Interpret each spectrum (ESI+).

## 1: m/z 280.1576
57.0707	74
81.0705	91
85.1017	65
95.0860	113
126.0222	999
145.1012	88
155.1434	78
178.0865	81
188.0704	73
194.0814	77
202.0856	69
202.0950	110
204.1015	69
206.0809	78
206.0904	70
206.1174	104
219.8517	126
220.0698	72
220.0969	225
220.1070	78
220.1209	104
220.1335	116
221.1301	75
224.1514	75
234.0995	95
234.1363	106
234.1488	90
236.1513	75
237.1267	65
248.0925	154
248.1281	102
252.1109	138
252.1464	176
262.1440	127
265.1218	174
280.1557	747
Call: Small ions: 155.1434 C10H19O+, 145.1012 C11H13+, 95.0860 C7H11+, 85.1017 C6H13+, 81.0705 C6H9+, 57.0707 C4H9+. Ranked ion formulas (unconfirmed): C12H26NO4S+ 0.11. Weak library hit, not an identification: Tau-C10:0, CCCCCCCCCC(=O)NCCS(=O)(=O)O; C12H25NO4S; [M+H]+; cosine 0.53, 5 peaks. Retention time: 535 s.

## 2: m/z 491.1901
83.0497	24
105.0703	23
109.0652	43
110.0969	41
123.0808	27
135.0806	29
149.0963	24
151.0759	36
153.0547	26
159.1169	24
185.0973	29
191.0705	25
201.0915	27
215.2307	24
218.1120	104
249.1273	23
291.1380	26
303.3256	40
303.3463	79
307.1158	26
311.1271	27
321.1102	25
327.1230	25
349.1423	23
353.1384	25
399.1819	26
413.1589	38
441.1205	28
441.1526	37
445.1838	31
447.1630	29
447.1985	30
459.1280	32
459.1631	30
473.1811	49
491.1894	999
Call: Neutral losses: H2O to 473.1811, C6H12O6 to 311.1271. Small ions: 159.1169 C12H15+, 149.0963 C10H13O+, 135.0806 C9H11O+, 123.0808 C8H11O+, 110.0969 C7H12N+, 109.0652 C7H9O+, 105.0703 C8H9+, 83.0497 C5H7O+. Retention time: 528 s.

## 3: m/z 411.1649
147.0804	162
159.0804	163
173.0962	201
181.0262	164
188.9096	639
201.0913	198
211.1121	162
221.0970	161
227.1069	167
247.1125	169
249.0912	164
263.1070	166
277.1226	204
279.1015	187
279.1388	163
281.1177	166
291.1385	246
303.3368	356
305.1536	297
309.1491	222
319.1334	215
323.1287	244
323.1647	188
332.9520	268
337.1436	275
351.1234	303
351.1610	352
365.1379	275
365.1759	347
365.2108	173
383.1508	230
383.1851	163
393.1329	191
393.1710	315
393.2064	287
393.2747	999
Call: Tentative composition C20H27O9+. The call may need more than this one scan. Some main peaks are unassigned, so the spectrum may be mixed. Retention time: 513 s.

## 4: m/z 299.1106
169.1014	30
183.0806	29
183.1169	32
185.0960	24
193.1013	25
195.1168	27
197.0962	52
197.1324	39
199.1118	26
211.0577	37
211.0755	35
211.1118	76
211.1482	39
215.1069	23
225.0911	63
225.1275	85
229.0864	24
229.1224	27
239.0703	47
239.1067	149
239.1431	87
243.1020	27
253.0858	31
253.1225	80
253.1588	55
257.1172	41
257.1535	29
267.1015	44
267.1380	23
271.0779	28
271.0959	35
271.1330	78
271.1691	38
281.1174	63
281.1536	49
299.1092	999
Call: Likely calcium adduct ion: CaC12H23N2O2S+. Retention time: 520 s.

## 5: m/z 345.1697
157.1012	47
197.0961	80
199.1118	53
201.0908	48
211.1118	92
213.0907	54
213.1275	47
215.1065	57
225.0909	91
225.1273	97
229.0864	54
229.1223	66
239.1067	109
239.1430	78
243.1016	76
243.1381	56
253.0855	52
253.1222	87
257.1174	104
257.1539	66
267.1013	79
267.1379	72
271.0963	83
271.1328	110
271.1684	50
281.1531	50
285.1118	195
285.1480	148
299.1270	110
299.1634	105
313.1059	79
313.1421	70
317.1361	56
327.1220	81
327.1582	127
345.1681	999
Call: Neutral losses: C5H8O4 to 213.1275, C6H10O4 to 199.1118. Small ions: 157.1012 C12H13+. Retention time: 536 s.

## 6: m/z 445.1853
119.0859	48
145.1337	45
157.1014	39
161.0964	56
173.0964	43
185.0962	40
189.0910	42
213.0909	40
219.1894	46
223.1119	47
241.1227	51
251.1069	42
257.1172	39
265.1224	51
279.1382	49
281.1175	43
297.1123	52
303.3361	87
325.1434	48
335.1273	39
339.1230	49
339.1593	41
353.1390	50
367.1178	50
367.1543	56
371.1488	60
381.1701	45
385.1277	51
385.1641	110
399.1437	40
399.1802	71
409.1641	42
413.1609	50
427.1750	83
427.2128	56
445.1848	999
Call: Ion formula C24H29O8+; adduct and structure open. Retention time: 530 s.
Possible structures for C24H28O8 [M+H]+ (probability): Purpurogenolide E, CC1OC2OC(=O)C3(C)CC4=C(CO)C5=C(CC(=O)C4(C)C(C1=O)C23)C(C)(C)OC(=O)C5 (0.10); CC1OC2OC(=O)C3(C)CC4C5(CO5)C5=CC(=O)OC(C)(C)C5=CC(O)C4(C)C(C1=O)C23 (in silico) (0.05); none of these (0.85)
Peaks: 119.0859 C9H11+; 157.1014 C12H13+; 161.0964 C11H13O+; 173.0964 C12H13O+; 185.0962 C13H13O+; 189.0910 C12H13O2+; 213.0909 C14H13O2+; 223.1119 C16H15O+; 241.1227 C16H17O2+; 251.1069 C17H15O2+; 257.1172 C16H17O3+; 265.1224 C18H17O2+; 279.1382 C19H19O2+; 281.1175 C18H17O3+; 297.1123 C18H17O4+; 325.1434 C20H21O4+; 339.1230 C20H19O5+; 339.1593 C21H23O4+; 353.1390 C21H21O5+ loss of C3H8O3; 367.1178 C21H19O6+ loss of C3H10O2; 367.1543 C22H23O5+ loss of C2H6O3; 371.1488 C21H23O6+ loss of C3H6O2; 381.1701 C23H25O5+ loss of CH2O2 + H2O; 399.1437 C22H23O7+ loss of C2H6O; 399.1802 C23H27O6+ loss of CH2O2; 413.1609 C23H25O7+ loss of CH4O; 427.1750 C24H27O7+ loss of H2O; 445.1848 precursor

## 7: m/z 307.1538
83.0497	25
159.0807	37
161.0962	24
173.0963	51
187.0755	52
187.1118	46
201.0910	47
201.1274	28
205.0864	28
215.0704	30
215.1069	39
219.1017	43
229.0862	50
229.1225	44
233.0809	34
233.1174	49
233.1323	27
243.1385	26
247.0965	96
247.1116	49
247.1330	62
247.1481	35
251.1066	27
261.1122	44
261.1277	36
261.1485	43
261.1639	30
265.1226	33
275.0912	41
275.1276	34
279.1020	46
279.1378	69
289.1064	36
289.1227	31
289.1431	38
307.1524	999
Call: Neutral losses: CH4O to 275.1276, CH2O2 to 261.1485, C2H6O to 261.1122, C2H4O2 to 247.1330. Small ions: 83.0497 C5H7O+. Retention time: 515 s.

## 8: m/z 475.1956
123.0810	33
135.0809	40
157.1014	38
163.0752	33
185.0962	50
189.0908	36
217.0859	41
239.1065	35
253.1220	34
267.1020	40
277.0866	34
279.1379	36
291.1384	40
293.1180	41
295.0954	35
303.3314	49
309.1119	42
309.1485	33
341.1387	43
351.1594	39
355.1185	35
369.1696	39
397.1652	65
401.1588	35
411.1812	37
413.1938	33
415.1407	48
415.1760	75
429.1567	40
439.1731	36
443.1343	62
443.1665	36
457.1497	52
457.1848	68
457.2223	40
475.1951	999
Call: Tentative composition C25H31O9+. Retention time: 528 s.
Peaks: 123.0810 C8H11O+; 135.0809 C9H11O+; 157.1014 C12H13+; 163.0752 C10H11O2+; 185.0962 C13H13O+; 189.0908 C12H13O2+; 217.0859 C13H13O3+; 239.1065 C16H15O2+; 267.1020 C17H15O3+; 279.1379 C19H19O2+; 291.1384 C20H19O2+; 293.1180 C19H17O3+; 309.1119 C19H17O4+; 309.1485 C20H21O3+; 341.1387 C20H21O5+; 351.1594 C22H23O4+; 355.1185 C20H19O6+; 369.1696 C22H25O5+; 397.1652 C23H25O6+ loss of C2H6O3; 411.1812 C24H27O6+ loss of CH2O2 + H2O; 415.1407 C22H23O8+ loss of C3H8O; 415.1760 C23H27O7+ loss of C2H4O2; 429.1567 C23H25O8+ loss of C2H6O; 475.1951 precursor

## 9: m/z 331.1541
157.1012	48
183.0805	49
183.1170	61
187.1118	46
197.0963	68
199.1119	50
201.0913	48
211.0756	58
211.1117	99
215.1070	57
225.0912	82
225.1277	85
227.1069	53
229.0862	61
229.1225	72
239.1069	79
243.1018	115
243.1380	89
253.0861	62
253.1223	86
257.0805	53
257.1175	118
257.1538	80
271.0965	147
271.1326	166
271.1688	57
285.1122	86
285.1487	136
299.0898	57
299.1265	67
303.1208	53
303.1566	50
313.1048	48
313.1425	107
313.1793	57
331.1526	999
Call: Neutral losses: CH2O2 to 285.1487, C2H6O to 285.1122, C2H2O3 to 257.1538, C5H8O4 to 199.1119. Small ions: 157.1012 C12H13+. Retention time: 521 s.

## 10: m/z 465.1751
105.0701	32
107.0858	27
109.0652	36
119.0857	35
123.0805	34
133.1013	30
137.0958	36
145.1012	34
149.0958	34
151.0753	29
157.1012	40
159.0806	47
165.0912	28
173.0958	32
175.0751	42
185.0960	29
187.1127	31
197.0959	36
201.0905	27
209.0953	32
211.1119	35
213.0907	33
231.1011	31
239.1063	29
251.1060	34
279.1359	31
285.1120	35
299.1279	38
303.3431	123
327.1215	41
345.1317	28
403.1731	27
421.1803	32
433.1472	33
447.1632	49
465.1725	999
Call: Neutral losses: C6H12O6 to 285.1120. Small ions: 157.1012 C12H13+, 145.1012 C11H13+, 133.1013 C10H13+, 119.0857 C9H11+, 109.0652 C7H9O+, 107.0858 C8H11+, 105.0701 C8H9+. Retention time: 533 s.

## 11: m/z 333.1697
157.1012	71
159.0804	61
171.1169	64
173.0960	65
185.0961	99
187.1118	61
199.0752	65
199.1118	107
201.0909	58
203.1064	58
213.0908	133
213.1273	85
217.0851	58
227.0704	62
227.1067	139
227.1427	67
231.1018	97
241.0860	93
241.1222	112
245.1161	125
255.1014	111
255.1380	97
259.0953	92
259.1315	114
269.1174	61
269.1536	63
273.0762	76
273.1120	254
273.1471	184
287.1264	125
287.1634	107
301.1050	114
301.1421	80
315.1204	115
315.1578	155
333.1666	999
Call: Neutral losses: CH2O2 + H2O to 269.1536, C6H10O4 to 187.1118, C6H10O5 to 171.1169. Small ions: 171.1169 C13H15+, 157.1012 C12H13+. Retention time: 531 s.

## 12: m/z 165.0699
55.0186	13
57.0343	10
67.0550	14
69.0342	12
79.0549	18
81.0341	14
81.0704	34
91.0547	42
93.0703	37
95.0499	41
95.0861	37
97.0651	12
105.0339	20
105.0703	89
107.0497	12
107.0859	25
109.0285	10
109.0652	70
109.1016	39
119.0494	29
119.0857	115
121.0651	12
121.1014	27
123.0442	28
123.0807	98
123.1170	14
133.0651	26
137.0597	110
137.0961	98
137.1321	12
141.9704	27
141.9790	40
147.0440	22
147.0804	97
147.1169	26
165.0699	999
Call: Small ions: 91.0547 C7H7+, 57.0343 C3H5O+. Possible markers: 91.0547 (benzyl or tropylium). Retention time: 528 s.

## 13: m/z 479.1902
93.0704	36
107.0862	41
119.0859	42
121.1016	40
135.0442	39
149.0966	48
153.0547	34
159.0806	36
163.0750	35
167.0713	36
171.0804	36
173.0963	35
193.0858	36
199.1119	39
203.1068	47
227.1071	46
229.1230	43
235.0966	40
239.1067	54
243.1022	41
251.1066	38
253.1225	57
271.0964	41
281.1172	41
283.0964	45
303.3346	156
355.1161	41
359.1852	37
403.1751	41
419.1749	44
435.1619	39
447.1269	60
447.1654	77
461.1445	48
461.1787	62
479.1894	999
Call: Neutral losses: CH4O to 447.1654. Small ions: 167.0713 C9H11O3+, 149.0966 C10H13O+, 121.1016 C9H13+, 119.0859 C9H11+, 107.0862 C8H11+, 93.0704 C7H9+. Retention time: 518 s.

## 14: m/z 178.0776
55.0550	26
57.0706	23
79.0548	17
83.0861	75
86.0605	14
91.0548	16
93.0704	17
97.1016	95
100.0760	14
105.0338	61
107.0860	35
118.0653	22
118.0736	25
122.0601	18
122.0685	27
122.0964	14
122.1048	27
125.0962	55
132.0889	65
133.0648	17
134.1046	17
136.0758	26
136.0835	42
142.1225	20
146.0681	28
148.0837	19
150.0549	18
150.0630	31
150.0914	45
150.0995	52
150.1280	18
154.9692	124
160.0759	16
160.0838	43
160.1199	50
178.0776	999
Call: Small ions: 100.0760 C5H10NO+. Retention time: 534 s.

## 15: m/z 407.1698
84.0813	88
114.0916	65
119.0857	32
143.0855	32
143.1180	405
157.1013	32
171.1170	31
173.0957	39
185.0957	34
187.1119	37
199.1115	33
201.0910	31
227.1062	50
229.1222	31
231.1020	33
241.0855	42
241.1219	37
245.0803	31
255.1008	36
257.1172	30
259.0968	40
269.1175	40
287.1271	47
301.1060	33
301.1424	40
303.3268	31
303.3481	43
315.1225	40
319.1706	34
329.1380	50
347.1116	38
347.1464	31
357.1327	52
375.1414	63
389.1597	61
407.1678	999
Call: Neutral losses: H2O to 389.1597, C6H12O6 to 227.1062. Small ions: 171.1170 C13H15+, 157.1013 C12H13+, 143.0855 C11H11+, 119.0857 C9H11+, 114.0916 C6H12NO+, 84.0813 C5H10N+. Possible markers: 84.0813 (lysine or pipecolate immonium). Retention time: 533 s.

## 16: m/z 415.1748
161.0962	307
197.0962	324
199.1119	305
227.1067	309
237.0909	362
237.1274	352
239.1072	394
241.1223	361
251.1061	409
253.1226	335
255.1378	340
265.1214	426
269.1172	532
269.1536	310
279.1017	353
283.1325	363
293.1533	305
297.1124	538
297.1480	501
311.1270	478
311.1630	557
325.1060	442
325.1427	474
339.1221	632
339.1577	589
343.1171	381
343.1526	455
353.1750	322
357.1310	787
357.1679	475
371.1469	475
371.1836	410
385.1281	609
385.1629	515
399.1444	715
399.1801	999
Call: Ion formula C23H27O7+; adduct and structure open. Another ion of the same compound would help confirm this. Retention time: 536 s.

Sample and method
Listed for the study as a whole: Synechococcus, environmental samples
Acquired on: Orbitrap QExactive HF
Study design: Interlaboratory comparison of LC-MS/MS analysis of marine dissolved organic matter and algal extracts. Samples include algal extract, a marine DOM mixture, and their mixtures at different ratios, with blanks and QC.
Preparation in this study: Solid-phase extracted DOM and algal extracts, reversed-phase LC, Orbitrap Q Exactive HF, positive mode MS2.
Material: mixture of algal extract and marine DOM
Dataset: DOM Interlab-LCMS 2021 - lab15
